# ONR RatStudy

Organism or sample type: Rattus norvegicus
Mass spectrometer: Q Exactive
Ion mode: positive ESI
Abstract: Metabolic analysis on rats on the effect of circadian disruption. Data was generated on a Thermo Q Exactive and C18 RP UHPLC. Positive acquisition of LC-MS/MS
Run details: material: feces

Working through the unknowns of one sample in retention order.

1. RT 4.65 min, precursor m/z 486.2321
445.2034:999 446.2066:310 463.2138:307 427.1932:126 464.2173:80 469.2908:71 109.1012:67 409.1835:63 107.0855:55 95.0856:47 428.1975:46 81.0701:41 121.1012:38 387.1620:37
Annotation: Low-mass fragments fit 109.1012 C8H13+, 107.0855 C8H11+.

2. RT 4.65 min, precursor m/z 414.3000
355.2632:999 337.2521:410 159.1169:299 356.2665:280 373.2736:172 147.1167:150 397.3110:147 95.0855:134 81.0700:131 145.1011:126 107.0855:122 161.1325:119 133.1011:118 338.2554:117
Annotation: [M+H-2H2O]+ of C26H43NO5; a weak lead is Glycoursodeoxycholic acid, CC(CCC(=O)NCC(=O)O)C1CCC2C3C(O)CC4CC(O)CCC4(C)C3CCC12C or something close to it. This scan alone may not settle the call. Confidence 0.64.
Structure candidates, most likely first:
0.18 Glycoursodeoxycholic acid, CC(CCC(=O)NCC(=O)O)C1CCC2C3C(O)CC4CC(O)CCC4(C)C3CCC12C as [M+H-2H2O]+
0.08 Glycohyodeoxycholic acid, CC(CCC(=O)NCC(=O)O)C1CCC2C3CC(O)C4CC(O)CCC4(C)C3CCC12C as [M+H-2H2O]+
0.06 CC(CCC(=O)O)C1CCC2C3C(O)CC4CC(OC(=O)CN)CCC4(C)C3CCC12C as [M+H-2H2O]+
0.04 CC(CCC(=O)NCC(=O)O)C1CCC2C3CC=C4CC(O)CCC4(C)C3CCC12C as [M+H-H2O]+
0.64 none of these
Peak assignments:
373.2736 C24H37O3+ (C2H3N lost)
355.2632 C24H35O2+ (C2H5NO lost)
337.2521 C24H33O+ (C2H7NO2 lost)
161.1325 C12H17+
159.1169 C12H15+
147.1167 C11H15+
145.1011 C11H13+
133.1011 C10H13+
107.0855 C8H11+
95.0855 C7H11+
81.0700 C6H9+

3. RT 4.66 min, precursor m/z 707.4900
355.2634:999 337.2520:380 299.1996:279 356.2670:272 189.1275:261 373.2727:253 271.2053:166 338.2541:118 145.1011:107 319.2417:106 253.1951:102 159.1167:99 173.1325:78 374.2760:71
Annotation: Low-mass fragments fit 173.1325 C13H17+, 159.1167 C12H15+, 145.1011 C11H13+.

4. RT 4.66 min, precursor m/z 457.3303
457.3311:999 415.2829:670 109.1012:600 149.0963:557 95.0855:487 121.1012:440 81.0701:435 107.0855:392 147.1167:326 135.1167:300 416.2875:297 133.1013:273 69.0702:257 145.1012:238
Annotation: Ion formula probably C29H45O4+. Possibly formed in the source. Confidence 0.65.
Peak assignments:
457.3311 C29H45O4+ precursor
415.2829 C26H39O4+ (C3H6 lost)
149.0963 C10H13O+
147.1167 C11H15+
145.1012 C11H13+
135.1167 C10H15+
133.1013 C10H13+
109.1012 C8H13+
107.0855 C8H11+
95.0855 C7H11+
81.0701 C6H9+
69.0702 C5H9+

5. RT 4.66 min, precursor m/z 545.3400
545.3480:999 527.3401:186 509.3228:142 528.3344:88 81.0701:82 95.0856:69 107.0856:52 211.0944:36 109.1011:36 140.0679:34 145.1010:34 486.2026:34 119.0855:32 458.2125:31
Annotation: Low-mass fragments fit 145.1010 C11H13+, 119.0855 C9H11+, 109.1011 C8H13+, 107.0856 C8H11+, 95.0856 C7H11+, 81.0701 C6H9+.

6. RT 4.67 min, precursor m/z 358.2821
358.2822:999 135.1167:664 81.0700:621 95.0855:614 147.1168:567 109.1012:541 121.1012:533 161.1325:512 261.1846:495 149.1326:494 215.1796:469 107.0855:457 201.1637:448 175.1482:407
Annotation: Low-mass fragments fit 161.1325 C12H17+, 149.1326 C11H17+, 147.1168 C11H15+, 135.1167 C10H15+, 109.1012 C8H13+, 107.0855 C8H11+, 95.0855 C7H11+, 81.0700 C6H9+.

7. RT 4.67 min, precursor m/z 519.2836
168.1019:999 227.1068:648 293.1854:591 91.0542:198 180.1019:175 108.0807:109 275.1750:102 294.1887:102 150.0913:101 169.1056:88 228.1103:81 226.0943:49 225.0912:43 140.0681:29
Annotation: Low-mass fragments fit 108.0807 C7H10N+, 91.0542 C7H7+. Often a marker: 91.0542 (benzyl or tropylium); isomers are possible.

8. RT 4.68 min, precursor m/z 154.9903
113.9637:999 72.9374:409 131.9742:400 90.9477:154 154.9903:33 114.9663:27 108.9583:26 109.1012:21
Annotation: Reads as inorganic or metal-containing ion. Confidence 0.80.

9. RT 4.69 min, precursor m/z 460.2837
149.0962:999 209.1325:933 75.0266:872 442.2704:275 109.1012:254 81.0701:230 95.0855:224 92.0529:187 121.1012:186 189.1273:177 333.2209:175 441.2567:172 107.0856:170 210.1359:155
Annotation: Low-mass fragments fit 109.1012 C8H13+, 107.0856 C8H11+, 95.0855 C7H11+, 81.0701 C6H9+. Tentative formulas, best first: C22H42N3O5S+ 0.15.

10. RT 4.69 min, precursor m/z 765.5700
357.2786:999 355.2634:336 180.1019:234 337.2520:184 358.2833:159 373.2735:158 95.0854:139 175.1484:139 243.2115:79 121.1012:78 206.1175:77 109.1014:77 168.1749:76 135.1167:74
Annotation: [M+H]+ of C48H76O7; a weak lead is CC(CCC(=O)OC1CCC2(C)C(C1)CC(O)C1C2CCC2(C)C(C(C)CCC(=O)O)CCC12)C1CCC2C3C(=O)CC4CC(O)CCC4(C)C3CCC12C or something close to it. Confidence 0.52.
Structure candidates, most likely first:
0.27 CC(CCC(=O)OC1CCC2(C)C(C1)CC(O)C1C2CCC2(C)C(C(C)CCC(=O)O)CCC12)C1CCC2C3C(=O)CC4CC(O)CCC4(C)C3CCC12C as [M+H]+
0.09 CC(CCC(=O)O)C1CCC2C3C(O)CC4CC(OC(=O)CCC(C)C5CCC6C7C(O)CC8CC(O)CCC8(C)C7CC(O)C56C)CCC4(C)C3CCC12C as [M+H-H2O]+
0.05 CC(CCC(=O)OC1CCC2(C)C(CCC3C2CC(O)C2(C)C(C(C)CCC(=O)O)CCC32)C1)C1CCC2C3CCC4CC(O)CCC4(C)C3CC(=O)C12C as [M+H]+
0.59 none of these
Peak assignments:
373.2735 C24H37O3+
357.2786 C24H37O2+
355.2634 C24H35O2+
337.2520 C24H33O+
243.2115 C18H27+
175.1484 C13H19+
135.1167 C10H15+
109.1014 C8H13+
95.0854 C7H11+

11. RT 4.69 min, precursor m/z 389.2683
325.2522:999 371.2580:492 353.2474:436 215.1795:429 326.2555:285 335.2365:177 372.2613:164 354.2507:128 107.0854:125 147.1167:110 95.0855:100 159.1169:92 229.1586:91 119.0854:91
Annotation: [M+H]+ of C24H36O4; a weak lead is 3,12-Diketocholanic acid, CC(CCC(=O)O)C1CCC2C3CCC4CC(=O)CCC4(C)C3CC(=O)C12C or something close to it. Confidence 0.52.
Structure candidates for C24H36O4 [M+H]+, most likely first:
0.40 3,12-Diketocholanic acid, CC(CCC(=O)O)C1CCC2C3CCC4CC(=O)CCC4(C)C3CC(=O)C12C
0.04 7,12-Dioxo-5beta-cholan-24-oic acid, CC(CCC(=O)O)C1CCC2C3C(=O)CC4CCCCC4(C)C3CC(=O)C12C
0.56 none of these
Peak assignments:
371.2580 C24H35O3+ (H2O lost)
353.2474 C24H33O2+ (2 H2O lost)
335.2365 C24H31O+ (3 H2O lost)
325.2522 C23H33O+ (CH2O2 + H2O lost)
229.1586 C16H21O+ (C8H16O3 lost)
215.1795 C16H23+ (C8H14O4 lost)
159.1169 C12H15+
147.1167 C11H15+
119.0854 C9H11+
107.0854 C8H11+
95.0855 C7H11+

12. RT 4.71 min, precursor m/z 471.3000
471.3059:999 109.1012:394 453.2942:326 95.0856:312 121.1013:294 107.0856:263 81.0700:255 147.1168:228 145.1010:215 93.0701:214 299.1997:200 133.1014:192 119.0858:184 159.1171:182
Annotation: Low-mass fragments fit 159.1171 C12H15+, 147.1168 C11H15+, 145.1010 C11H13+, 133.1014 C10H13+, 119.0858 C9H11+, 109.1012 C8H13+, 107.0856 C8H11+, 95.0856 C7H11+, 93.0701 C7H9+, 81.0700 C6H9+.

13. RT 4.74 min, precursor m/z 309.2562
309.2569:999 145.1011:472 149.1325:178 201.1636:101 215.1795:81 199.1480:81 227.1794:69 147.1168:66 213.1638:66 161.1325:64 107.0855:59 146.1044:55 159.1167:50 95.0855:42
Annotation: Ion formula probably C23H33+. Possibly formed in the source. Confidence 0.87.
Peak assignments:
309.2569 C23H33+ precursor
227.1794 C17H23+ (C6H10 lost)
215.1795 C16H23+ (C7H10 lost)
213.1638 C16H21+ (C7H12 lost)
201.1636 C15H21+ (C8H12 lost)
199.1480 C15H19+ (C8H14 lost)
161.1325 C12H17+ (C11H16 lost)
159.1167 C12H15+ (C11H18 lost)
149.1325 C11H17+ (C12H16 lost)
147.1168 C11H15+ (C12H18 lost)
145.1011 C11H13+ (C12H20 lost)
107.0855 C8H11+
95.0855 C7H11+

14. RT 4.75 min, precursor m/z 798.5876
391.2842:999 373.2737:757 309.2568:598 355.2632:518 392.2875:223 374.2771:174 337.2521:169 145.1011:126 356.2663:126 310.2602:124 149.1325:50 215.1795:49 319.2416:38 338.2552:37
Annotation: [2M+NH4]+ of C24H38O4; probably 12-Ketolithocholic acid, CC(CCC(=O)O)C1CCC2C3CCC4CC(O)CCC4(C)C3CC(=O)C12C or a near isomer. Class: Steroids and steroid derivatives. Another ion of the same compound would help confirm this. Confidence 0.77.
Peak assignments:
391.2842 C24H39O4+
373.2737 C24H37O3+
355.2632 C24H35O2+
337.2521 C24H33O+
309.2568 C23H33+
215.1795 C16H23+
149.1325 C11H17+
145.1011 C11H13+

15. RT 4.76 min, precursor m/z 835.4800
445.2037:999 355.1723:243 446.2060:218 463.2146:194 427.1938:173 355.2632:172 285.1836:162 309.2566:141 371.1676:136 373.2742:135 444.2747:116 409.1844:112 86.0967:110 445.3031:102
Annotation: Low-mass fragments fit 86.0967 C5H12N+.

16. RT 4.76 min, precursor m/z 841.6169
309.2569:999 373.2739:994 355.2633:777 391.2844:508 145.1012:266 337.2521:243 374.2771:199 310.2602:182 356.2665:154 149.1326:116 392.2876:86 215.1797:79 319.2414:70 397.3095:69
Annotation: Low-mass fragments fit 149.1326 C11H17+, 145.1012 C11H13+.

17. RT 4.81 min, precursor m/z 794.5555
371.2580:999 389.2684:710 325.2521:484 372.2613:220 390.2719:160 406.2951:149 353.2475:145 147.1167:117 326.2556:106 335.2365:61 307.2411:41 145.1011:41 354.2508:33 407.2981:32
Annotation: Tentatively 3,12-Diketocholanic acid, CC(CCC(=O)O)C1CCC2C3CCC4CC(=O)CCC4(C)C3CC(=O)C12C (C24H36O4, [2M+NH4]+). Another ion of the same compound would help confirm this. Confidence 0.58.
Peak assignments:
406.2951 C24H40NO4+
389.2684 C24H37O4+
371.2580 C24H35O3+
353.2475 C24H33O2+
335.2365 C24H31O+
325.2521 C23H33O+
307.2411 C23H31+
147.1167 C11H15+
145.1011 C11H13+

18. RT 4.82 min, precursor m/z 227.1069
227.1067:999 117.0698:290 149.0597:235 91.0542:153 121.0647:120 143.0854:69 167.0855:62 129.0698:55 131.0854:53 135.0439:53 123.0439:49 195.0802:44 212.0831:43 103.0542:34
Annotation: Tentatively Pinosylvin methyl ether, COc1cc(O)cc(C=Cc2ccccc2)c1 (C15H14O2, [M+H]+). Confidence 0.65.
Structure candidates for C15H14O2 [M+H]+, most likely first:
0.65 Pinosylvin methyl ether, COc1cc(O)cc(C=Cc2ccccc2)c1
0.04 C=C1C(OC)=CC(=O)C1C=Cc1ccccc1
0.03 5-methoxy-2-[(E)-2-phenylethenyl]phenol, COc1ccc(C=Cc2ccccc2)c(O)c1
0.28 none of these
Peak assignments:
227.1067 C15H15O2+ precursor
212.0831 C14H12O2+•
195.0802 C14H11O+ (CH4O lost)
167.0855 C13H11+ (C2H4O2 lost)
149.0597 C9H9O2+ (C6H6 lost)
143.0854 C11H11+ (C4H4O2 lost)
135.0439 C8H7O2+ (C7H8 lost)
131.0854 C10H11+ (C5H4O2 lost)
129.0698 C10H9+ (C5H6O2 lost)
123.0439 C7H7O2+ (C8H8 lost)
121.0647 C8H9O+ (C7H6O lost)
117.0698 C9H9+ (C6H6O2 lost)
103.0542 C8H7+ (C7H8O2 lost)
91.0542 C7H7+ (C8H8O2 lost)

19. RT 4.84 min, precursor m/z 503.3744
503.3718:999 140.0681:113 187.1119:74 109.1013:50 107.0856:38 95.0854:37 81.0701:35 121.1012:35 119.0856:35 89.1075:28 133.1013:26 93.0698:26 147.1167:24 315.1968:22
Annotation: Composition C31H51O5+; not identified further. This scan alone may not settle the call. Confidence 0.93.
Peak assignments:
503.3718 C31H51O5+ precursor
315.1968 C20H27O3+ (C11H24O2 lost)
187.1119 C13H15O+
147.1167 C11H15+
133.1013 C10H13+
119.0856 C9H11+
109.1013 C8H13+
107.0856 C8H11+
95.0854 C7H11+
93.0698 C7H9+
81.0701 C6H9+

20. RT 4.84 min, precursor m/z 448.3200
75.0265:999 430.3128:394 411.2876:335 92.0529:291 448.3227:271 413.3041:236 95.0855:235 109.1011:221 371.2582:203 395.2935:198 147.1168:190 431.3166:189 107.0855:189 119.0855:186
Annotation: Low-mass fragments fit 147.1168 C11H15+, 119.0855 C9H11+, 109.1011 C8H13+, 107.0855 C8H11+, 95.0855 C7H11+.

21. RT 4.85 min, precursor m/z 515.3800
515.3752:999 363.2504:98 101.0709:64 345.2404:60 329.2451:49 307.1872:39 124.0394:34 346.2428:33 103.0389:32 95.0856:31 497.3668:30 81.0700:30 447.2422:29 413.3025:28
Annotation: Low-mass fragments fit 103.0389 C4H7O3+, 101.0709 C4H9N2O+, 95.0856 C7H11+, 81.0700 C6H9+. Tentative formulas, best first: C26H51N4O6+ 0.33.

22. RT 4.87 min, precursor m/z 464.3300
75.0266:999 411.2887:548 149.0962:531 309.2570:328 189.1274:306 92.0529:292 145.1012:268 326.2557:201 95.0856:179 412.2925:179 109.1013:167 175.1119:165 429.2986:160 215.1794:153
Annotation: Low-mass fragments fit 145.1012 C11H13+, 109.1013 C8H13+, 95.0856 C7H11+.

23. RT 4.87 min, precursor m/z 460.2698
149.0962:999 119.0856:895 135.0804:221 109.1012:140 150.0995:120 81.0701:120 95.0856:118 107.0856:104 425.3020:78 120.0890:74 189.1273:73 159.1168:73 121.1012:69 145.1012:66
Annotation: C26H38NO6+; most likely C26H34O6 as [M+NH4]+. No structure assigned. Confidence 0.71.
Peak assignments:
189.1273 C13H17O+
159.1168 C12H15+
149.0962 C10H13O+
145.1012 C11H13+
135.0804 C9H11O+
119.0856 C9H11+
109.1012 C8H13+
107.0856 C8H11+
95.0856 C7H11+
81.0701 C6H9+

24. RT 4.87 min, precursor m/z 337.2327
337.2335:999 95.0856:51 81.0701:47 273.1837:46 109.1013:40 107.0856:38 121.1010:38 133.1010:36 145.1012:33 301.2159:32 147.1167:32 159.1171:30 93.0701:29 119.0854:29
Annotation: Ion formula probably C18H34NaO4+. This spectrum alone may not be enough to confirm it. Confidence 0.50.
Peak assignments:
337.2335 C18H34NaO4+ precursor
159.1171 C12H15+ (C6H19NaO4 lost)
147.1167 C11H15+ (C7H19NaO4 lost)
145.1012 C11H13+ (C7H21NaO4 lost)
133.1010 C10H13+
119.0854 C9H11+
109.1013 C8H13+
107.0856 C8H11+
95.0856 C7H11+
93.0701 C7H9+
81.0701 C6H9+

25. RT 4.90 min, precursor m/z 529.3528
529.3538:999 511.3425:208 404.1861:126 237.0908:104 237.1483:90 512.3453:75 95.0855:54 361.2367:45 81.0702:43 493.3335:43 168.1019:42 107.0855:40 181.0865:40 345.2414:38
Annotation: C30H50NaO6+; most likely C30H50O6 as [M+Na]+. No structure assigned. This scan alone may not settle the call. Confidence 0.84.
Peak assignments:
529.3538 C30H50NaO6+ precursor
511.3425 C30H48NaO5+ (H2O lost)
237.1483 C14H21O3+
237.0908 C16H13O2+
181.0865 C10H13O3+
107.0855 C8H11+
95.0855 C7H11+
81.0702 C6H9+

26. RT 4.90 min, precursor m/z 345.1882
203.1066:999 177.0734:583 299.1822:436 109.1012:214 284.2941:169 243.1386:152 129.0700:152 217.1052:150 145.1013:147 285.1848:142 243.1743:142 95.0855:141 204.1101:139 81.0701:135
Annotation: C21H29O2S+; most likely C21H28O2S as [M+H]+. No structure assigned. Confidence 0.73.
Peak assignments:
299.1822 C20H27S+ (CH2O2 lost)
285.1848 C19H25O2+ (C2H4S lost)
243.1743 C17H23O+ (C4H6OS lost)
243.1386 C16H19O2+ (C5H10S lost)
217.1052 C14H17S+ (C7H12O2 lost)
203.1066 C13H15O2+ (C8H14S lost)
177.0734 C11H13S+ (C10H16O2 lost)
145.1013 C11H13+
129.0700 C10H9+
109.1012 C8H13+
95.0855 C7H11+
81.0701 C6H9+

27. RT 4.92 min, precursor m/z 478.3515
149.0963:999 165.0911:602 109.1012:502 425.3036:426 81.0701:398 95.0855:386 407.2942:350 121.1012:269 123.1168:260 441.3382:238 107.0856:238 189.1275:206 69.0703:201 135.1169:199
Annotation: Ion formula probably C28H48NO5+. Another ion of the same compound would help confirm this. Confidence 0.73.
Peak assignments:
425.3036 C28H41O3+ (2 H2O + NH3 lost)
407.2942 C28H39O2+ (H9NO3 lost)
189.1275 C13H17O+
165.0911 C10H13O2+
149.0963 C10H13O+
135.1169 C10H15+
123.1168 C9H15+
109.1012 C8H13+
107.0856 C8H11+
95.0855 C7H11+
81.0701 C6H9+
69.0703 C5H9+

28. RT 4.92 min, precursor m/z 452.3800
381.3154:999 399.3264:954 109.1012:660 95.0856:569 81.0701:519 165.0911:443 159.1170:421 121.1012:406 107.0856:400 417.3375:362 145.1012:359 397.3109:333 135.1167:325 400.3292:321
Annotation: Low-mass fragments fit 159.1170 C12H15+, 145.1012 C11H13+, 135.1167 C10H15+, 109.1012 C8H13+, 107.0856 C8H11+, 95.0856 C7H11+, 81.0701 C6H9+.

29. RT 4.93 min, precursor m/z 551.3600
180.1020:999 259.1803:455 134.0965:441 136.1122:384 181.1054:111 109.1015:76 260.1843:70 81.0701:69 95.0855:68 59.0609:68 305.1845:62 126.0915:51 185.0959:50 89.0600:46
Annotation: Low-mass fragments fit 136.1122 C9H14N+, 134.0965 C9H12N+, 109.1015 C8H13+, 95.0855 C7H11+, 81.0701 C6H9+, 59.0609 C2H7N2+.
